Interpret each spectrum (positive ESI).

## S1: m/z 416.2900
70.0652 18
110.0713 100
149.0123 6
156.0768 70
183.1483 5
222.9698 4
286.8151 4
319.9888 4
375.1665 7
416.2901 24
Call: A weak lead: FA 18:3 amide of histidine, C24H37N3O3, [M+H]+. Estimated probability 0.51. Observed at 6.2 min.
Assigned peaks: 70.0652: C4H8N+; 110.0713: C5H8N3+; 156.0768: C6H10N3O2+; 183.1483: C10H19N2O+; 416.2901: C24H38N3O3+ precursor

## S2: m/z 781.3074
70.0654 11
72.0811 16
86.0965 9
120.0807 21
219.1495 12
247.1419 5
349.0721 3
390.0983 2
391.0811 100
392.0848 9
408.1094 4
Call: By mass alone: 120.0807 C8H10N+, 86.0965 C5H12N+, 72.0811 C4H10N+, 70.0654 C4H8N+. Commonly read as 120.0807 (phenylalanine immonium), though other structures fit. Observed at 6.2 min.

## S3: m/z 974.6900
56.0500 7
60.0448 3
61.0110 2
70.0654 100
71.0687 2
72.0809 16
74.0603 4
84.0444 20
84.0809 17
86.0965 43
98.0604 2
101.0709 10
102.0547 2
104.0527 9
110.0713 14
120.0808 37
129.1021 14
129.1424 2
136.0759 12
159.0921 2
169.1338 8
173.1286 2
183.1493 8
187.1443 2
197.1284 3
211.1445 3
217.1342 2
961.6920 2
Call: By mass alone: 169.1338 C9H17N2O+, 136.0759 C8H10NO+, 129.1021 C6H13N2O+, 120.0808 C8H10N+, 110.0713 C5H8N3+, 101.0709 C4H9N2O+, 86.0965 C5H12N+, 84.0809 C5H10N+, 84.0444 C4H6NO+, 72.0809 C4H10N+, 70.0654 C4H8N+, 56.0500 C3H6N+. Commonly read as 120.0808 (phenylalanine immonium), 86.0965 (leucine or isoleucine immonium), 84.0809 (lysine or pipecolate immonium), though other structures fit. Observed at 6.2 min.

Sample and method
Organism or sample type: Escherichia coli
Acquired on: Q Exactive
Preparation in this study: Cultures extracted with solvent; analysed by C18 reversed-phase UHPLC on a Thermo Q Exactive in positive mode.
Method: C18 RP-UHPLC positive, Q Exactive
Dataset: cheese cultures - Jan 2018
Repository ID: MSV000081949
